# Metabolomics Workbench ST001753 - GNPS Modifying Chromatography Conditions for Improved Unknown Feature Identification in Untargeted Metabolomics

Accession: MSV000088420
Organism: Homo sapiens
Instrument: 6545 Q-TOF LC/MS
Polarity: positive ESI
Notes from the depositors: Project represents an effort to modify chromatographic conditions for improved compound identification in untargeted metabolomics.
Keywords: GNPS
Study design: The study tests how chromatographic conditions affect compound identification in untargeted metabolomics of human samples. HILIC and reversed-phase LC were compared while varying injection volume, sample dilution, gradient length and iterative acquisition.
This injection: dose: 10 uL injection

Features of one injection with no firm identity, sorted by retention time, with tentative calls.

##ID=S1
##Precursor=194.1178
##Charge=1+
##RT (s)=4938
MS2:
58.0648   18 C3H8N+;
89.0400   16;
107.0479   24;
135.0431   100 C8H7O2+ (loss of C3H9N);
194.1145   25
END
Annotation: Tentatively (4-carboxyphenyl)methyl-trimethylazanium, C[N+](C)(C)Cc1ccc(C(=O)O)cc1 (C11H16NO2, [M]+).
Chance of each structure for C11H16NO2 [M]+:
- (4-carboxyphenyl)methyl-trimethylazanium, C[N+](C)(C)Cc1ccc(C(=O)O)cc1 57%
- (3-carboxyphenyl)methyl-trimethylazanium, C[N+](C)(C)Cc1cccc(C(=O)O)c1 6%
- something else 37%

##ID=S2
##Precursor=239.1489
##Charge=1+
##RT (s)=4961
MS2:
41.0376   29 C3H5+;
45.0333   100 C2H5O+;
89.0604   45 C4H9O2+;
133.0835   14;
137.0988   20
END
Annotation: Tentative composition C10H23O6+. This spectrum alone may not be enough to confirm it.
Chance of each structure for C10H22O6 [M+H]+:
- pentaethylene glycol, OCCOCCOCCOCCOCCO 47%
- something else 53%

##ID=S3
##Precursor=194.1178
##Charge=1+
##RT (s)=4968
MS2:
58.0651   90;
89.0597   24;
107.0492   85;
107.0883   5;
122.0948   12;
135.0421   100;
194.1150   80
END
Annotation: Low-mass fragments fit 107.0492 C7H7O+, 89.0597 C4H9O2+, 58.0651 C3H8N+. Possible markers: 89.0597 (polyethylene glycol unit). No formula scored well. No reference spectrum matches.

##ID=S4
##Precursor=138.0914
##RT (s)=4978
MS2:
44.0126   6 CH2NO+ (loss of C7H10);
67.0540   8 C5H7+ (loss of C3H5NO);
77.0383   18 C6H5+ (loss of C2H7NO);
82.0516   9;
82.0661   29;
82.1060   2;
95.0714   9;
96.0792   9;
109.0859   19;
109.1143   1;
120.0815   6 C8H10N+ (loss of H2O);
121.0877   44 C8H11N+•;
138.0906   100 C8H12NO+ (precursor)
END
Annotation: Likely formula C8H11NO ([M+H]+, ion C8H12NO+).
Chance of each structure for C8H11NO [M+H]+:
- 1-[[(2Z)-penta-2,4-dienylidene]amino]propan-2-one, C=CC=CC=NCC(C)=O 11%
- 2,7,8,8a-tetrahydro-1H-indolizin-3-one, O=C1CCC2CCC=CN12 4%
- 3,5,6,8a-tetrahydro-2H-indolizin-1-one, O=C1CCN2CCC=CC12 3%
- something else 82%

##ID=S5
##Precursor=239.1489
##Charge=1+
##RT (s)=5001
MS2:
45.0336   70 C2H5O+;
81.0699   24 C6H9+;
89.0597   100 C4H9O2+;
95.0815   8;
99.0421   4;
193.1162   15;
210.0509   9
END
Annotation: Likely pentaethylene glycol, OCCOCCOCCOCCOCCO or a close isomer (C10H22O6, [M+H]+). Likely class: Organooxygen compounds.
Chance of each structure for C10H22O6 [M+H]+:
- pentaethylene glycol, OCCOCCOCCOCCOCCO 39%
- something else 61%

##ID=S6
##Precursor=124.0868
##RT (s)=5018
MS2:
42.0336   87 C2H4N+ (loss of C4H6N2);
42.0594   2;
66.0349   28;
66.0583   3;
70.0339   2;
77.0404   5;
80.0507   10;
83.0594   5 C4H7N2+ (loss of C2H3N);
124.0864   100 C6H10N3+ (precursor)
END
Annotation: Likely formula C6H9N3 ([M+H]+, ion C6H10N3+). This scan alone may not settle the call.
Chance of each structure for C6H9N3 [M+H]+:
- 2,4,6-trimethyl-1,3,5-triazine, Cc1nc(C)nc(C)n1 14%
- Cyanomethine, Cc1cc(N)nc(C)n1 8%
- 2,5-dimethylpyrimidin-4-amine, Cc1ncc(C)c(N)n1 3%
- something else 75%

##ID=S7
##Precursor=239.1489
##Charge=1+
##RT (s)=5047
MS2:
45.0337   100 C2H5O+;
64.9779   20;
89.0591   34 C4H9O2+;
136.9217   23
END
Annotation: Tentative composition C10H23O6+.
Chance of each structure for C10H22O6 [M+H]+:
- pentaethylene glycol, OCCOCCOCCOCCOCCO 48%
- something else 52%

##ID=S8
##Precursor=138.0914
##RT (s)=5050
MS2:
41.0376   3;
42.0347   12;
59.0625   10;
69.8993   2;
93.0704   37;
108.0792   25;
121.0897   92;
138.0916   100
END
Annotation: Likely formula C8H11NO ([M+H]+, ion C8H12NO+).

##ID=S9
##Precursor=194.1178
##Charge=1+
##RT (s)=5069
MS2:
58.0655   43 C3H8N+;
79.0539   46 C6H7+;
107.0484   14 C7H7O+ (loss of C4H9NO);
134.0963   5 C9H12N+ (loss of C2H4O2);
135.0431   100 C8H7O2+ (loss of C3H9N);
166.1356   3;
194.1154   30 C11H16NO2+ (precursor)
END
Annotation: Tentatively (4-carboxyphenyl)methyl-trimethylazanium, C[N+](C)(C)Cc1ccc(C(=O)O)cc1 (C11H16NO2, [M]+).
Chance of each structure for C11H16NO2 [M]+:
- (4-carboxyphenyl)methyl-trimethylazanium, C[N+](C)(C)Cc1ccc(C(=O)O)cc1 55%
- (3-carboxyphenyl)methyl-trimethylazanium, C[N+](C)(C)Cc1cccc(C(=O)O)c1 6%
- something else 39%

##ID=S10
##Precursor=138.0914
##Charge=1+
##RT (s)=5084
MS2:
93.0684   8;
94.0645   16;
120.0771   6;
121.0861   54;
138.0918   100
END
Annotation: Likely formula C8H11NO ([M+H]+, ion C8H12NO+).

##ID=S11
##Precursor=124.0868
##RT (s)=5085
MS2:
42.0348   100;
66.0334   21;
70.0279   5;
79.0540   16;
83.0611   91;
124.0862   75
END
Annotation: Composition C6H10N3+; not identified further. This scan alone may not settle the call.

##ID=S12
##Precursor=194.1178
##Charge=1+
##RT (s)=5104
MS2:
42.0338   22 C2H4N+;
51.0241   14;
58.0648   55 C3H8N+;
107.0482   59 C7H7O+ (loss of C4H9NO);
134.0935   7;
135.0443   100 C8H7O2+ (loss of C3H9N);
194.1180   7 C11H16NO2+ (precursor)
END
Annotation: Tentatively (4-carboxyphenyl)methyl-trimethylazanium, C[N+](C)(C)Cc1ccc(C(=O)O)cc1 (C11H16NO2, [M]+).
Chance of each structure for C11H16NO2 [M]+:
- (4-carboxyphenyl)methyl-trimethylazanium, C[N+](C)(C)Cc1ccc(C(=O)O)cc1 55%
- (3-carboxyphenyl)methyl-trimethylazanium, C[N+](C)(C)Cc1cccc(C(=O)O)c1 6%
- something else 39%

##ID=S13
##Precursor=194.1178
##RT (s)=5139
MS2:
58.0645   42 C3H8N+;
59.0723   26;
107.0462   2;
135.0437   100 C8H7O2+ (loss of C3H9N);
176.1027   14
END
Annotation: Tentatively (4-carboxyphenyl)methyl-trimethylazanium, C[N+](C)(C)Cc1ccc(C(=O)O)cc1 (C11H16NO2, [M]+).
Chance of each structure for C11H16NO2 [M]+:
- (4-carboxyphenyl)methyl-trimethylazanium, C[N+](C)(C)Cc1ccc(C(=O)O)cc1 56%
- (3-carboxyphenyl)methyl-trimethylazanium, C[N+](C)(C)Cc1cccc(C(=O)O)c1 6%
- something else 38%

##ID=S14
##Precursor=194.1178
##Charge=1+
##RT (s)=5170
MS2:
58.0648   24 C3H8N+;
107.0505   18;
135.0432   100 C8H7O2+ (loss of C3H9N);
135.0847   2;
194.1192   44 C11H16NO2+ (precursor)
END
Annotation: Tentatively (4-carboxyphenyl)methyl-trimethylazanium, C[N+](C)(C)Cc1ccc(C(=O)O)cc1 (C11H16NO2, [M]+).
Chance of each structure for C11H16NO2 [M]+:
- (4-carboxyphenyl)methyl-trimethylazanium, C[N+](C)(C)Cc1ccc(C(=O)O)cc1 58%
- (3-carboxyphenyl)methyl-trimethylazanium, C[N+](C)(C)Cc1cccc(C(=O)O)c1 6%
- something else 36%

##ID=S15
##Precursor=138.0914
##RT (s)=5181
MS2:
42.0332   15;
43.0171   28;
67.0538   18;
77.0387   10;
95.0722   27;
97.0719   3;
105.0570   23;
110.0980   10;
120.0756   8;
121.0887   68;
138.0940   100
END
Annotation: Tentative formulas, best first: C8H12NO+ 0.89. Top candidate: [M+H]+ of C8H11NO. If C8H12NO+: assigned ions: 77.0387 C6H5+, 67.0538 C5H7+, 43.0171 C2H3O+, 42.0332 C2H4N+. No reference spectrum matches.

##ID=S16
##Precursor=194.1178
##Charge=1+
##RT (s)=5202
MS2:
58.0656   6 C3H8N+;
82.0649   9 C5H8N+;
107.0476   31;
134.0912   6;
135.0442   100 C8H7O2+ (loss of C3H9N);
135.0847   3;
194.1165   35 C11H16NO2+ (precursor)
END
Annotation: Tentatively (4-carboxyphenyl)methyl-trimethylazanium, C[N+](C)(C)Cc1ccc(C(=O)O)cc1 (C11H16NO2, [M]+).
Chance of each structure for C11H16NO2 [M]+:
- (4-carboxyphenyl)methyl-trimethylazanium, C[N+](C)(C)Cc1ccc(C(=O)O)cc1 56%
- (3-carboxyphenyl)methyl-trimethylazanium, C[N+](C)(C)Cc1cccc(C(=O)O)c1 6%
- something else 38%

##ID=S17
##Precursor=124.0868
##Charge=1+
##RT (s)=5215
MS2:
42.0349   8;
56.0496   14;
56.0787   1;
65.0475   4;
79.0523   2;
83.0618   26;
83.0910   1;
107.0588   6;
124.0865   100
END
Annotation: Composition C6H10N3+; not identified further. This scan alone may not settle the call.

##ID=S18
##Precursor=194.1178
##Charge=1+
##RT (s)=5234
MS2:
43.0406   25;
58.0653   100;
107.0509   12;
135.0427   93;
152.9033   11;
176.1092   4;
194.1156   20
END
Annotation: Composition C11H16NO2+; not identified further. This scan alone may not settle the call.

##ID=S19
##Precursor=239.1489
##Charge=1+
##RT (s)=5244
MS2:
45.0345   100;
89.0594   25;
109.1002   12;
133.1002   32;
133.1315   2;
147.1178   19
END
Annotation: Tentative composition C10H23O6+. This spectrum alone may not be enough to confirm it.

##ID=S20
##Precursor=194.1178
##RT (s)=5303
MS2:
56.0496   37 C3H6N+;
58.0657   22 C3H8N+;
77.0360   9;
107.0469   12;
135.0449   100 C8H7O2+ (loss of C3H9N);
135.0660   28;
137.1246   4;
194.1183   38 C11H16NO2+ (precursor)
END
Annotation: Likely formula C11H15NO2 ([M+H]+, ion C11H16NO2+). This scan alone may not settle the call.
Chance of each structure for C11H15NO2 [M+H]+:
- Butyl 4-aminobenzoate, CCCCOC(=O)c1ccc(N)cc1 30%
- pentyl pyridine-4-carboxylate, CCCCCOC(=O)c1ccncc1 4%
- something else 66%

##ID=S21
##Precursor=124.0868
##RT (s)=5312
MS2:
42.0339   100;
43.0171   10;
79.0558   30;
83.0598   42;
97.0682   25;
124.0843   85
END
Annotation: Low-mass fragments fit 83.0598 C4H7N2+, 42.0339 C2H4N+. No formula scored well. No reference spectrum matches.

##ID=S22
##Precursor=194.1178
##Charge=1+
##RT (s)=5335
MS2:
58.0659   48 C3H8N+;
77.0384   2;
107.0460   7;
109.0994   21;
135.0438   100 C8H7O2+ (loss of C3H9N);
135.0878   2;
148.1118   9 C10H14N+ (loss of CH2O2);
176.1151   8;
194.1151   29 C11H16NO2+ (precursor)
END
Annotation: Composition C11H16NO2+; not identified further. This scan alone may not settle the call.
